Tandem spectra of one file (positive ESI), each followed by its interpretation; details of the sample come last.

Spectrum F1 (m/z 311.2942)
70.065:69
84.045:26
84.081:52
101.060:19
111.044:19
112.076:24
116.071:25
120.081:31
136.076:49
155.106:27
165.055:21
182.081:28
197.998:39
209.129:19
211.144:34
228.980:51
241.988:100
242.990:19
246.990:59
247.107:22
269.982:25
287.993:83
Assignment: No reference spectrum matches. Formula: undetermined. Low-mass fragments fit 84.081 C5H10N+, 84.045 C4H6NO+, 70.065 C4H8N+. Retention 0.5 min.

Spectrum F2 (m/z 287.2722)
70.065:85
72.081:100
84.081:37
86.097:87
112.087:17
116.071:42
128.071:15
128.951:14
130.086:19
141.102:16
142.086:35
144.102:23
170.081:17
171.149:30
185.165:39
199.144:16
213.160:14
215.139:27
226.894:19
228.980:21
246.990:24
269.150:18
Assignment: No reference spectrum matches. Formula: undetermined. Low-mass fragments fit 86.097 C5H12N+, 84.081 C5H10N+, 72.081 C4H10N+, 70.065 C4H8N+. Retention 0.5 min.

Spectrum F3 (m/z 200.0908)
80.050:12 = C5H6N+
86.096:29 = C5H12N+
93.070:11 = C7H9+
95.049:18 = C6H7O+
100.076:17 = C5H10NO+
109.065:11 = C7H9O+ (loss of C2H5NO3)
121.065:42 = C8H9O+ (loss of CH5NO3)
122.060:12 = C7H8NO+ (loss of C2H6O3)
126.091:13 = C7H12NO+ (loss of C2H2O3)
128.107:14 = C7H14NO+ (loss of C2O3)
135.080:11
136.076:20 = C8H10NO+ (loss of CH2O2 + H2O)
137.060:19 = C8H9O2+ (loss of CH5NO2)
140.071:28 = C7H10NO2+ (loss of C2H4O2)
154.086:100 = C8H12NO2+ (loss of CH2O2)
155.070:13 = C8H11O3+ (loss of CH3NO)
164.070:14 = C9H10NO2+ (loss of 2 H2O)
165.055:24 = C9H9O3+ (loss of H2O + NH3)
182.081:78 = C9H12NO3+ (loss of H2O)
182.115:11
183.065:20 = C9H11O4+ (loss of NH3)
200.091:39 = C9H14NO4+ (precursor)
Assignment: Ion formula C9H14NO4+; adduct and structure open. This scan alone may not settle the call. Estimated probability 0.90. Retention 0.6 min.

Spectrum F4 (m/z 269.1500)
55.055:7 = C4H7+
69.045:8 = C3H5N2+
70.066:5 = C4H8N+
82.065:14 = C5H8N+
83.049:3 = C5H7O+
84.081:5 = C5H10N+
101.060:11 = C5H9O2+
113.964:3
123.092:3 = C7H11N2+
126.128:3 = C8H16N+
140.070:3 = C7H10NO2+
168.066:4 = C8H10NO3+
169.097:18 = C8H13N2O2+
179.154:8 = C11H19N2+ (loss of C2H2O4)
181.134:8 = C10H17N2O+ (loss of C3H4O3)
209.129:10 = C11H17N2O2+ (loss of C2H4O2)
224.142:3
227.139:6 = C11H19N2O3+ (loss of C2H2O)
234.124:8
246.989:3
251.139:5 = C13H19N2O3+ (loss of H2O)
269.151:100 = C13H21N2O4+ (precursor)
Assignment: Ion formula probably C13H21N2O4+. This scan alone may not settle the call. Estimated probability 0.70. Retention 0.6 min.

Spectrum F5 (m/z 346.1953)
55.055:4 = C4H7+
70.066:10 = C4H8N+
72.081:64 = C4H10N+
81.034:3
84.081:12 = C5H10N+
86.097:100 = C5H12N+
102.091:21 = C5H12NO+
116.071:6 = C5H10NO2+
118.086:9 = C5H12NO2+
128.071:4
129.102:5 = C6H13N2O+
130.086:4 = C6H12NO2+
167.081:5 = C8H11N2O2+
183.113:5 = C9H15N2O2+
185.165:73 = C10H21N2O+
186.113:4
186.169:3
200.143:3
204.123:4
213.160:21 = C11H21N2O2+
247.129:7 = C10H19N2O5+ (loss of C5H9NO)
300.156:4 = C13H22N3O5+ (loss of C2H6O)
Assignment: Likely formula C15H27N3O6 ([M+H]+, ion C15H28N3O6+). Estimated probability 0.95. Retention 0.6 min.
Chance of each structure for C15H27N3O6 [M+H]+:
Val-Leu-Asp, CC(C)CC(NC(=O)C(N)C(C)C)C(=O)NC(CC(=O)O)C(=O)O 11%
Val-Ile-Asp, CCC(C)C(NC(=O)C(N)C(C)C)C(=O)NC(CC(=O)O)C(=O)O 5%
Leu-Val-Asp, CC(C)CC(N)C(=O)NC(C(=O)NC(CC(=O)O)C(=O)O)C(C)C 3%
none of these 81%

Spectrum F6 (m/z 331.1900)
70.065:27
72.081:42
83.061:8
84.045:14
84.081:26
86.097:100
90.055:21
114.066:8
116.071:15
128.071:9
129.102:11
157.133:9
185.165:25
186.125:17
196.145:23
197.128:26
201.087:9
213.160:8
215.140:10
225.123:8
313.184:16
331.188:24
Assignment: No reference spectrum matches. Formula: undetermined. Low-mass fragments fit 116.071 C5H10NO2+, 90.055 C3H8NO2+, 86.097 C5H12N+, 84.081 C5H10N+, 84.045 C4H6NO+, 83.061 C4H7N2+, 72.081 C4H10N+, 70.065 C4H8N+. Retention 0.7 min.

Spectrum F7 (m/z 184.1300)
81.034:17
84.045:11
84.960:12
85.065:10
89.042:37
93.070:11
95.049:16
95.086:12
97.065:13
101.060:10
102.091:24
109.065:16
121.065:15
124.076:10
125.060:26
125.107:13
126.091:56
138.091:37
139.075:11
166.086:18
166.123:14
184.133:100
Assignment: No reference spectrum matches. Formula: undetermined. Retention 0.7 min.

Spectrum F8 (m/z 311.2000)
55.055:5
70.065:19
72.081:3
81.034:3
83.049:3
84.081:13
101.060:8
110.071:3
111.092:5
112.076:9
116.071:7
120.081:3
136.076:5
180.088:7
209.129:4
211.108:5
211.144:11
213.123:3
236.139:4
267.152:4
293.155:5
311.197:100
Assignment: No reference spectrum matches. Formula: undetermined. Low-mass fragments fit 120.081 C8H10N+, 111.092 C6H11N2+, 84.081 C5H10N+, 72.081 C4H10N+, 70.065 C4H8N+, 55.055 C4H7+. Retention 0.7 min.

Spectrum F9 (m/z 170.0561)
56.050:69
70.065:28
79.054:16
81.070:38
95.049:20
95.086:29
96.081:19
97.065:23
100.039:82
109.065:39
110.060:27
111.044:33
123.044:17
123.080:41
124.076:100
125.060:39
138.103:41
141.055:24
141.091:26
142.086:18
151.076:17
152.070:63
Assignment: Ion formula probably C6H8N3O3+. This ion alone may not settle the call. Retention 0.7 min.

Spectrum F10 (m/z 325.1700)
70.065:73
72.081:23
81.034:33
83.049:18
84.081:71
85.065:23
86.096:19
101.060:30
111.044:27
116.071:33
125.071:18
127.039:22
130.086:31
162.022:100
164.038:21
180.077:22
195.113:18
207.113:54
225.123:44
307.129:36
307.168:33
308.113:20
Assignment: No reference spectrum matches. Formula: undetermined. Low-mass fragments fit 116.071 C5H10NO2+, 86.096 C5H12N+, 84.081 C5H10N+, 72.081 C4H10N+, 70.065 C4H8N+. Retention 0.7 min.

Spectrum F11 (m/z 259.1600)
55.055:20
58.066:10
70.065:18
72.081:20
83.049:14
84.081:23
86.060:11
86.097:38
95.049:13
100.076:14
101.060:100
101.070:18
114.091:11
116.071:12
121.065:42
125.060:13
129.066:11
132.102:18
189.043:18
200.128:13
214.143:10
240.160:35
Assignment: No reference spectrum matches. Formula: undetermined. Low-mass fragments fit 86.097 C5H12N+, 86.060 C4H8NO+, 84.081 C5H10N+, 72.081 C4H10N+, 70.065 C4H8N+, 58.066 C3H8N+, 55.055 C4H7+. Retention 0.8 min.

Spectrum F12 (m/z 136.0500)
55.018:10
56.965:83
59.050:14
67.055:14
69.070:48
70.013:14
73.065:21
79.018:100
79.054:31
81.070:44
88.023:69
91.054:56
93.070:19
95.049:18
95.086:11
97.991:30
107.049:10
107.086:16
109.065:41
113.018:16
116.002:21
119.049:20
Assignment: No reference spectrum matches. Formula: undetermined. Low-mass fragments fit 91.054 C7H7+, 81.070 C6H9+, 79.018 C5H3O+, 69.070 C5H9+, 67.055 C5H7+, 59.050 C3H7O+, 55.018 C3H3O+. Retention 0.9 min.

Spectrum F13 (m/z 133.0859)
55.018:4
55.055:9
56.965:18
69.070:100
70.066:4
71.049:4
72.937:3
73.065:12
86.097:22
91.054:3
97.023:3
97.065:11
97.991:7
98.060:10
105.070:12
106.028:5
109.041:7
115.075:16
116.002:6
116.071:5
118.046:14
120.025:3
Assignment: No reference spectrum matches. Formula: undetermined. Precursor loses H2O to 115.075, 2 H2O to 97.065, C2H4O2 to 73.065, CH2O2 + H2O to 69.070. Low-mass fragments fit 69.070 C5H9+, 55.055 C4H7+. Retention 0.9 min.

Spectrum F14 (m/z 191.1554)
81.034:10
81.070:7 = C6H9+
84.081:45 = C5H10N+
94.065:9 = C6H8N+ (loss of C6H11N)
98.060:7
104.053:9
109.065:9
110.096:16 = C7H12N+ (loss of C5H7N)
118.046:16
120.081:7 = C8H10N+ (loss of C4H9N)
122.096:17 = C8H12N+ (loss of C4H7N)
131.085:7 = C10H11+ (loss of C2H8N2)
133.065:7
137.060:19
144.066:10
145.101:6 = C11H13+ (loss of CH6N2)
146.060:8
148.112:12 = C10H14N+ (loss of C2H5N)
167.977:6
171.086:14
173.081:8
191.154:100 = C12H19N2+ (precursor)
Assignment: Ion formula probably C12H19N2+. This spectrum alone may not be enough to confirm it. Estimated probability 0.77. Retention 1.0 min.

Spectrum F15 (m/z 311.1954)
55.055:4 = C4H7+
70.065:7 = C4H8N+
72.081:2 = C4H10N+
83.049:3 = C5H7O+
84.081:6 = C5H10N+
86.097:2 = C5H12N+
96.044:2 = C5H6NO+
101.060:9 = C5H9O2+
111.055:8 = C5H7N2O+
111.092:4 = C6H11N2+
114.091:4 = C6H12NO+
116.071:3 = C5H10NO2+
118.086:4 = C5H12NO2+
120.081:3 = C8H10N+
136.076:2 = C8H10NO+
195.065:3 = C10H11O4+
196.109:3 = C11H16O3+•
211.108:12 = C10H15N2O3+
211.144:10 = C11H19N2O2+
216.054:10
293.151:3
311.196:100 = C16H27N2O4+ (precursor)
Assignment: Ion formula probably C16H27N2O4+. This ion alone may not settle the call. Estimated probability 0.71. Retention 1.0 min.

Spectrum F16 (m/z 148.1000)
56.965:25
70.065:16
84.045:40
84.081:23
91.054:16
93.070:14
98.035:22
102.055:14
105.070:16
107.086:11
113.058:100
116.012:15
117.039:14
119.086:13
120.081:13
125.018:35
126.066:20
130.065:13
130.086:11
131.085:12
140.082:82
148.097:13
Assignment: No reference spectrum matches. Formula: undetermined. Low-mass fragments fit 120.081 C8H10N+, 119.086 C9H11+, 107.086 C8H11+, 105.070 C8H9+, 93.070 C7H9+, 91.054 C7H7+. Retention 1.2 min.

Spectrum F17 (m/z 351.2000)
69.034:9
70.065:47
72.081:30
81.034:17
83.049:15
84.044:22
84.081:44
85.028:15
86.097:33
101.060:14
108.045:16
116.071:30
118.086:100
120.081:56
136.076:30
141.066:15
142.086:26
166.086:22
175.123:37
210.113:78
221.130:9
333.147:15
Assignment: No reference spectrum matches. Formula: undetermined. Low-mass fragments fit 120.081 C8H10N+, 118.086 C5H12NO2+, 116.071 C5H10NO2+, 86.097 C5H12N+, 85.028 C4H5O2+, 84.081 C5H10N+, 84.044 C4H6NO+, 72.081 C4H10N+, 70.065 C4H8N+. Retention 1.2 min.

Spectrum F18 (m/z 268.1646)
55.055:7 = C4H7+
70.065:11 = C4H8N+
83.049:6 = C5H7O+
84.081:10 = C5H10N+
96.044:16 = C5H6NO+
101.060:13 = C5H9O2+
120.081:6 = C8H10N+
135.091:11 = C8H11N2+
136.076:8 = C8H10NO+
167.082:11 = C8H11N2O2+
176.107:20 = C11H14NO+ (loss of C2H8N2O2)
191.120:7
192.102:10 = C11H14NO2+ (loss of C2H8N2O)
204.102:14 = C12H14NO2+ (loss of CH8N2O)
209.130:11 = C11H17N2O2+ (loss of C2H5NO)
222.112:12 = C12H16NO3+ (loss of CH6N2)
233.129:8 = C13H17N2O2+ (loss of H2O + NH3)
245.011:17
250.106:7
251.139:30 = C13H19N2O3+ (loss of NH3)
251.175:8
268.165:100 = C13H22N3O3+ (precursor)
Assignment: Ion formula probably C13H22N3O3+. This scan alone may not settle the call. Estimated probability 0.72. Retention 1.3 min.
Chance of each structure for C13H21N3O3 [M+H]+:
CCCCCC(=O)NC(Cc1cncn1C)C(=O)O (in silico) 14%
none of these 86%

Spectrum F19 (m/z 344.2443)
70.065:17
72.081:5
81.034:2
84.081:8
86.097:11
109.101:3
114.066:3
116.071:9
123.044:3
126.128:6
129.102:3
144.102:5
144.138:100
145.142:3
165.054:2
181.050:8 = C9H9O4+
182.053:4
185.092:5
193.050:4
200.140:3
213.087:2
229.155:3
Assignment: Ion formula probably C18H34NO5+. This spectrum alone may not be enough to confirm it. Estimated probability 0.67. Retention 1.5 min.

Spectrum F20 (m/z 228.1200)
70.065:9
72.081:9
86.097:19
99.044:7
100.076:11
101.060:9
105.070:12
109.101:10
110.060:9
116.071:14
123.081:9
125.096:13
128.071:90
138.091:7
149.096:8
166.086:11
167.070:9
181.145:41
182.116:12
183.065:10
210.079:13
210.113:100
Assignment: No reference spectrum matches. Formula: undetermined. Low-mass fragments fit 116.071 C5H10NO2+, 86.097 C5H12N+, 72.081 C4H10N+, 70.065 C4H8N+. Retention 1.5 min.

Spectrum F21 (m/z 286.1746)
70.065:68 = C4H8N+
72.081:18 = C4H10N+
84.081:30 = C5H10N+
86.060:11 = C4H8NO+
86.097:55 = C5H12N+
95.086:9 = C7H11+
99.044:10 = C5H7O2+
101.060:36 = C5H9O2+
116.071:100 = C5H10NO2+
121.065:9 = C8H9O+
126.091:10 = C7H12NO+
127.087:21 = C6H11N2O+
129.102:9 = C6H13N2O+
142.087:9 = C7H12NO2+
142.123:74 = C8H16NO+
143.117:30 = C7H15N2O+
144.102:16 = C7H14NO2+
155.081:17 = C7H11N2O2+
155.118:22 = C8H15N2O+
239.058:11
253.086:16
257.069:10
Assignment: Likely formula C13H23N3O4 ([M+H]+, ion C13H24N3O4+). This scan alone may not settle the call. Estimated probability 0.80. Retention 1.5 min.
Chance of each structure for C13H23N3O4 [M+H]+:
Gly-Ile-Pro, CCC(C)C(NC(=O)CN)C(=O)N1CCCC1C(=O)O 33%
Gly-Leu-Pro, CC(C)CC(NC(=O)CN)C(=O)N1CCCC1C(=O)O 3%
none of these 64%

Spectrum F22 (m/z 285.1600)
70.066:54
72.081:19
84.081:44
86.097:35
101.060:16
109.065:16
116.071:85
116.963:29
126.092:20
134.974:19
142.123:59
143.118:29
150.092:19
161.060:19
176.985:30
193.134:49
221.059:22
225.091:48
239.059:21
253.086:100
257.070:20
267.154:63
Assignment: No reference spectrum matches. Formula: undetermined. Low-mass fragments fit 86.097 C5H12N+, 84.081 C5H10N+, 72.081 C4H10N+, 70.066 C4H8N+. Retention 1.6 min.

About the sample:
Organism: Homo sapiens
Acquired on: Q Exactive
Sample: method: C18 positive ESI, Q Exactive; extract: ethanol-water (9:1); material: feces; clinical group: healthy
Dataset: Amerindians UrbanizationGradient
